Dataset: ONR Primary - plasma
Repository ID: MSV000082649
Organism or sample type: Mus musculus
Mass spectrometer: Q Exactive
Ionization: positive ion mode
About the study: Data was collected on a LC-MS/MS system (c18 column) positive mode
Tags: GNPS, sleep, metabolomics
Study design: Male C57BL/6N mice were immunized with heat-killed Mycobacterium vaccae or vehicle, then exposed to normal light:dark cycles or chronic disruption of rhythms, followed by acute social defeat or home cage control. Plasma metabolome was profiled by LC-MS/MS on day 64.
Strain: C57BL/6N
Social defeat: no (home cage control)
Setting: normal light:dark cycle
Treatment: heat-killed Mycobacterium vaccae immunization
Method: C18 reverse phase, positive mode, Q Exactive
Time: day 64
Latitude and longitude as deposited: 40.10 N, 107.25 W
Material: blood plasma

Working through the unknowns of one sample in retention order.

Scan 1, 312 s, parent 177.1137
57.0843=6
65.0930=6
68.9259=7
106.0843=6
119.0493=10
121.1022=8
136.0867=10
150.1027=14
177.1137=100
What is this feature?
Best ion formula, uncertain: C9H13N4+.

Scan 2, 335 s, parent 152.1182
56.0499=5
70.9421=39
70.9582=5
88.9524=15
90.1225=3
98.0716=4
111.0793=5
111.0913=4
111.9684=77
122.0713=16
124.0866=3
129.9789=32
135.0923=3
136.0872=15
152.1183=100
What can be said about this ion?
Best ion formula, uncertain: C8H14N3+. The call may need more than this one scan. Some main peaks are unassigned, so the spectrum may be mixed.

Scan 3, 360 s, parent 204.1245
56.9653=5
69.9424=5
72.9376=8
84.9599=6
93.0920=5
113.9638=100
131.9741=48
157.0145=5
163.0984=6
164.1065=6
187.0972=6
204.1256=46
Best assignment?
Best ion formula, uncertain: C10H14N5+. The call may need more than this one scan. Some main peaks are unassigned, so the spectrum may be mixed.

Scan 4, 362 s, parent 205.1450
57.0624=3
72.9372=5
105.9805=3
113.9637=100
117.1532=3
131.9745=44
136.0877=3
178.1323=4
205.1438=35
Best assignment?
Reads as inorganic or metal-containing ion. Estimated probability 0.80.

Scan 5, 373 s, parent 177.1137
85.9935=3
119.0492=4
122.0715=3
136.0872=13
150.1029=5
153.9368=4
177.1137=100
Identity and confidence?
Best ion formula, uncertain: C9H13N4+. Estimated probability 0.73.
Assigned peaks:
- 122.0715 C6H8N3+ (loss of C3H5N)
- 136.0872 C7H10N3+ (loss of C2H3N)
- 150.1029 C8H12N3+ (loss of HCN)
- 177.1137 precursor

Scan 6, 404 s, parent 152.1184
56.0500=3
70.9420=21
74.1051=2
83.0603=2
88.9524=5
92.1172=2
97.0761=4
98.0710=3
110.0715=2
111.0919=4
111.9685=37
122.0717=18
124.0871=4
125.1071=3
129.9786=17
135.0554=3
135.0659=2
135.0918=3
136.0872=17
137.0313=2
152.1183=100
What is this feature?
Best ion formula, uncertain: C8H14N3+. The call may need more than this one scan.

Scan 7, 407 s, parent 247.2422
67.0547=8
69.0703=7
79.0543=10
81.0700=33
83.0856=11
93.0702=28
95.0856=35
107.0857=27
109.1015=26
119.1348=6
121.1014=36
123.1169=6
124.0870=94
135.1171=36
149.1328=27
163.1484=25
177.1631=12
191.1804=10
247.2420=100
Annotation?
Ion formula C18H31+; adduct and structure open. Estimated probability 1.00.
Assigned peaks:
- 67.0547 C5H7+
- 69.0703 C5H9+
- 79.0543 C6H7+
- 81.0700 C6H9+
- 83.0856 C6H11+
- 93.0702 C7H9+
- 95.0856 C7H11+
- 107.0857 C8H11+
- 109.1015 C8H13+
- 121.1014 C9H13+
- 123.1169 C9H15+
- 135.1171 C10H15+
- 149.1328 C11H17+ (loss of C7H14)
- 163.1484 C12H19+ (loss of C6H12)
- 177.1631 C13H21+ (loss of C5H10)
- 191.1804 C14H23+ (loss of C4H8)
- 247.2420 precursor
Structure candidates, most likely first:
- octadeca-7,9,12-trien-6-ol, CCCCCC=CCC=CC=CC(O)CCCCC as [M+H-H2O]+ 16%
- octadeca-9,12,15-trien-8-ol, CCC=CCC=CCC=CC(O)CCCCCCC as [M+H-H2O]+ 8%
- octadeca-3,6,9,12-tetraene, CCC=CCC=CCC=CCC=CCCCCC as [M+H]+ 6%
- none of these 70%

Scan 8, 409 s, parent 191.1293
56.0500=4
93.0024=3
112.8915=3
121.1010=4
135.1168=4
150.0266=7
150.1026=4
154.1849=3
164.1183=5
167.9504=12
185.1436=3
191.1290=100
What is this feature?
Losses from the precursor: HCN to 164.1183. Fragments with one fitting formula: 164.1183 C9H14N3+, 150.1026 C8H12N3+, 135.1168 C10H15+, 121.1010 C9H13+, 56.0500 C3H6N+.
